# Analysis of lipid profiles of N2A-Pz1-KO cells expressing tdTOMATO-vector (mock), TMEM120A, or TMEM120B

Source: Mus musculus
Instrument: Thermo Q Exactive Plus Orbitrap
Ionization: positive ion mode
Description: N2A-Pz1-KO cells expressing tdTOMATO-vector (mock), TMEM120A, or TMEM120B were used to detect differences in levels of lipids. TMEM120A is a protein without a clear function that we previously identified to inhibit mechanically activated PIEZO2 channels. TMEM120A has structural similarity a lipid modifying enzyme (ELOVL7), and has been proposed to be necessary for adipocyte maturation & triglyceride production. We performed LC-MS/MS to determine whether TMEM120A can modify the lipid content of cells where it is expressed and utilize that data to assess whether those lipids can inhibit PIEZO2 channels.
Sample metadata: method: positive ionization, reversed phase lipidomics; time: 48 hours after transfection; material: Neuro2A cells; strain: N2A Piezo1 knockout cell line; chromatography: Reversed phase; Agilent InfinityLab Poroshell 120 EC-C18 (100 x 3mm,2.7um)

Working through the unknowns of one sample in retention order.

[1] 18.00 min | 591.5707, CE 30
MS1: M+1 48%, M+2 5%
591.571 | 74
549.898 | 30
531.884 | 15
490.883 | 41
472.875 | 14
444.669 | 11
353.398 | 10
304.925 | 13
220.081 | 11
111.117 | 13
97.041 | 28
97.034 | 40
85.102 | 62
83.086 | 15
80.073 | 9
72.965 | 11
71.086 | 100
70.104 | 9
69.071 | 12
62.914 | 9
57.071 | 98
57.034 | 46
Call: Small ions: 111.117 C8H15+, 85.102 C6H13+, 83.086 C6H11+. No formula scored well. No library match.

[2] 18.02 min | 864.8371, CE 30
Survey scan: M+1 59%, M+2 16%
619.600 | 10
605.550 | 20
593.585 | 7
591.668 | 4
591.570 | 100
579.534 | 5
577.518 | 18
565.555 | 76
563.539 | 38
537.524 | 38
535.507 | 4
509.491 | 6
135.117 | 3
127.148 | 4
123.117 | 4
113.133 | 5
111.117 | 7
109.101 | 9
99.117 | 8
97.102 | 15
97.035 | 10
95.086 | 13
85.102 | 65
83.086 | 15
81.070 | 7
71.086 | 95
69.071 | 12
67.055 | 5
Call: Best ion formula, uncertain: C55H110NO5+.

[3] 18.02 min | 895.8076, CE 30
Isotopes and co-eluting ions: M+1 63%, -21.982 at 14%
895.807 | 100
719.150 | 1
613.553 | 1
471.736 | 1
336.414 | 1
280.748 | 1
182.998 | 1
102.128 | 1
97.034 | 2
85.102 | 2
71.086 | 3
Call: Ion formula C57H108NaO5+; adduct and structure open. This ion alone may not settle the call.

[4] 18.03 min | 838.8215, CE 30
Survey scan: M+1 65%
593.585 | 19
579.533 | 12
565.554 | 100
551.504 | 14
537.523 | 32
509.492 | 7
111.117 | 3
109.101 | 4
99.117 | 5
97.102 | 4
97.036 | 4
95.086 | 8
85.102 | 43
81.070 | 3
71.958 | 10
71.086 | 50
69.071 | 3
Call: Ion formula C53H108NO5+; adduct and structure open.

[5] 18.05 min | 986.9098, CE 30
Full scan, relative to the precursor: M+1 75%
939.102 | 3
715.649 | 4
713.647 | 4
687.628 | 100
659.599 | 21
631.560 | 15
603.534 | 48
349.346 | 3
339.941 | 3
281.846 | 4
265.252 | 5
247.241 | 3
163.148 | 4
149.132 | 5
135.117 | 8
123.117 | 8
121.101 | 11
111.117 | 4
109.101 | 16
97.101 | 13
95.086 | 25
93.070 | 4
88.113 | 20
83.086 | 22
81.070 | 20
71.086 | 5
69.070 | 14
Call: Ion formula C63H120NO6+; adduct and structure open.

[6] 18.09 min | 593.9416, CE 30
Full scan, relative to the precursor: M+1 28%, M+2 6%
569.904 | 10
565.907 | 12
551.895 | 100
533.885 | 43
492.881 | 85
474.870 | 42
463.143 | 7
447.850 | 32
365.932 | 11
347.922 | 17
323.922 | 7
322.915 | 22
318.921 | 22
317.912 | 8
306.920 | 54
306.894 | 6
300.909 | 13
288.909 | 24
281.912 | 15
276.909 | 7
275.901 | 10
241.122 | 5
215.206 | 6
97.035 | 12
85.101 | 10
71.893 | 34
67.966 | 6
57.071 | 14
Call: Likely inorganic or metal-containing ion. (p = 0.80)

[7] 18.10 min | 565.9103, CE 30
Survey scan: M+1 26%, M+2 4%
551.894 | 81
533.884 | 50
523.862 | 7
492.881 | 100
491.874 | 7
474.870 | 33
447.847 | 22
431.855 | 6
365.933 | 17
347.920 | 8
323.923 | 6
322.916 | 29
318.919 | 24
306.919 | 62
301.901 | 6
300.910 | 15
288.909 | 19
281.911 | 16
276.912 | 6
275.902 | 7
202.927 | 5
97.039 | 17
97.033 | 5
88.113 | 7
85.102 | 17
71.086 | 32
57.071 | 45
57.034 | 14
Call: Likely inorganic or metal-containing ion. This scan alone may not settle the call. (p = 0.78)

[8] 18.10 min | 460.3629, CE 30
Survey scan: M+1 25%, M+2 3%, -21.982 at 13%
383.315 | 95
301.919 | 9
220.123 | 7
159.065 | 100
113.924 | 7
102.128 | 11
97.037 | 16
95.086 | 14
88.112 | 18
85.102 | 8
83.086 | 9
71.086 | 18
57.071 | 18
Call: Best ion formula, uncertain: C25H50NO6+.
Assigned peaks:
- m/z 57.071 C4H9+
- m/z 71.086 C5H11+
- m/z 83.086 C6H11+
- m/z 85.102 C6H13+
- m/z 95.086 C7H11+
- m/z 159.065 C7H11O4+

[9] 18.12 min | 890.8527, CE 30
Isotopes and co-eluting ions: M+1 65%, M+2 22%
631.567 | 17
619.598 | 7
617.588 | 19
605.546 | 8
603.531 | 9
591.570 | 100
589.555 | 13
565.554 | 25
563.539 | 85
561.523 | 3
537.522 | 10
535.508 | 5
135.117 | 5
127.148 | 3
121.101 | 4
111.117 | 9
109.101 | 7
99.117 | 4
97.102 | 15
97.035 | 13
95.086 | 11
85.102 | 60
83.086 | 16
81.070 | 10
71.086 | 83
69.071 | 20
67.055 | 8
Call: Ion formula C57H112NO5+; adduct and structure open.

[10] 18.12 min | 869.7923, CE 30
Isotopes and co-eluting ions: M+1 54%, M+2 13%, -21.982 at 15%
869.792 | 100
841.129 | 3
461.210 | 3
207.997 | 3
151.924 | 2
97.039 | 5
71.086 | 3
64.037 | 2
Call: Best ion formula, uncertain: C55H106NaO5+. This ion alone may not settle the call.

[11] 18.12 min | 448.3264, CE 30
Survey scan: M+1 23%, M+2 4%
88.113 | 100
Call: Small ions: 88.113 C5H14N+. Tentative formulas, best first: C23H46NO7+ (66% of fragment height). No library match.

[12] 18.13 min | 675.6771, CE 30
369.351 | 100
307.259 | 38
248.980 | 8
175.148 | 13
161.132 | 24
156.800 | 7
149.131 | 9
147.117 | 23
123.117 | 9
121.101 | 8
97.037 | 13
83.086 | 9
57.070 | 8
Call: Small ions: 123.117 C9H15+, 121.101 C9H13+, 83.086 C6H11+, 57.070 C4H9+. No formula scored well. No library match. The spectrum may be mixed.

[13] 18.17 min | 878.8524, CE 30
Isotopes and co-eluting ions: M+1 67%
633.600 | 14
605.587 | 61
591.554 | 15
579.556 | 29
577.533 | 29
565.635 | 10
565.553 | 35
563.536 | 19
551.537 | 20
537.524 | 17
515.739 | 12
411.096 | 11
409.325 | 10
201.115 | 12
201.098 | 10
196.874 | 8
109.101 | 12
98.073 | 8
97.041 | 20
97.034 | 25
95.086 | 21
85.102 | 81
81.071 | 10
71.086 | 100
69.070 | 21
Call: Best ion formula, uncertain: C56H112NO5+.
Assigned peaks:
- m/z 69.070 C5H9+
- m/z 71.086 C5H11+
- m/z 81.071 C6H9+
- m/z 85.102 C6H13+
- m/z 95.086 C7H11+
- m/z 109.101 C8H13+
- m/z 605.587 C40H77O3+

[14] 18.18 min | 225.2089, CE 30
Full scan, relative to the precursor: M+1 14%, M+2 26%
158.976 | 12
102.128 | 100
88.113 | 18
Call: Small ions: 102.128 C6H16N+, 88.113 C5H14N+. No formula scored well. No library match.

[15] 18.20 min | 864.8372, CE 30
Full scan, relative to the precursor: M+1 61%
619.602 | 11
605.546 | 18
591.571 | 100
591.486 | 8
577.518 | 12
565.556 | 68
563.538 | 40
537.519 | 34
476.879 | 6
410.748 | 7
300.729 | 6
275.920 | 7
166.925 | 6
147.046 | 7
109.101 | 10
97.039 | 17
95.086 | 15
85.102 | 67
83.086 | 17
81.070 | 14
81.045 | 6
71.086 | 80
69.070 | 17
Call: Ion formula C55H110NO5+; adduct and structure open. Class: Glycerolipids. (p = 0.99).
Assigned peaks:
- m/z 69.070 C5H9+
- m/z 71.086 C5H11+
- m/z 81.070 C6H9+
- m/z 83.086 C6H11+
- m/z 85.102 C6H13+
- m/z 95.086 C7H11+
- m/z 109.101 C8H13+
- m/z 565.556 C37H73O3+

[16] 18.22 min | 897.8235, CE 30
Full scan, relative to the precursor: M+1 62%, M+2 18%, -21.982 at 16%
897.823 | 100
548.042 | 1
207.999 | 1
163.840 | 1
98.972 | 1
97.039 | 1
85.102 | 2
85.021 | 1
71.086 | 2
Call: Ion formula C57H110NaO5+; adduct and structure open. This ion alone may not settle the call.

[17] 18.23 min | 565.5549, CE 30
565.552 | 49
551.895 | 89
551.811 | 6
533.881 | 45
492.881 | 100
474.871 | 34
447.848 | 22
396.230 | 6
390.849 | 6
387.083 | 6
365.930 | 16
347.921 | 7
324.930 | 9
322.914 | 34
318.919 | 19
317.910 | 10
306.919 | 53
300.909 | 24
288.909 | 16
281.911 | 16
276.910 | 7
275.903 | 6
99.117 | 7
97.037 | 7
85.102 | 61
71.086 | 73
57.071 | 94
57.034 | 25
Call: Likely inorganic or metal-containing ion. (p = 0.80) The spectrum may be mixed.

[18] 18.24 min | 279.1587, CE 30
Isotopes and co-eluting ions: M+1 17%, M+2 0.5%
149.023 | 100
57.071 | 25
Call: Likely formula C16H22O4 ([M+H]+, ion C16H23O4+). Class: Benzene and substituted derivatives. (p = 1.00).
Assigned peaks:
- m/z 57.071 C4H9+
- m/z 149.023 C8H5O3+
Ranked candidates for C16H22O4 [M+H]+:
- Dibutyl phthalate, CCCCOC(=O)c1ccccc1C(=O)OCCCC 0.30
- Diisobutyl phthalate, CC(C)COC(=O)c1ccccc1C(=O)OCC(C)C 0.11
- something else 0.59

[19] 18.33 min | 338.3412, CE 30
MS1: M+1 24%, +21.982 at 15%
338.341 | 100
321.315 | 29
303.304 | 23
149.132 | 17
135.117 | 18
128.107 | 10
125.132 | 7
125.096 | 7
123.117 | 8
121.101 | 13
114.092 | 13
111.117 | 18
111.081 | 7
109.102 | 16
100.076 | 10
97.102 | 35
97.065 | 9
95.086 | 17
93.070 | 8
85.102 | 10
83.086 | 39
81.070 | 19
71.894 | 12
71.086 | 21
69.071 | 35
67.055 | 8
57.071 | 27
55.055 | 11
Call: Likely the lipid FA 22:1 amide (C22H43NO, [M+H]+). (p = 0.85).
Assigned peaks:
- m/z 55.055 C4H7+
- m/z 57.071 C4H9+
- m/z 67.055 C5H7+
- m/z 69.071 C5H9+
- m/z 71.086 C5H11+
- m/z 81.070 C6H9+
- m/z 83.086 C6H11+
- m/z 85.102 C6H13+
- m/z 93.070 C7H9+
- m/z 95.086 C7H11+
- m/z 97.065 C6H9O+
- m/z 97.102 C7H13+
- m/z 100.076 C5H10NO+
- m/z 109.102 C8H13+
- m/z 111.081 C7H11O+
- m/z 111.117 C8H15+
- m/z 114.092 C6H12NO+
- m/z 121.101 C9H13+
- m/z 123.117 C9H15+
- m/z 125.096 C8H13O+
- m/z 125.132 C9H17+
- m/z 128.107 C7H14NO+
- m/z 135.117 C10H15+
- m/z 149.132 C11H17+
- m/z 338.341 precursor
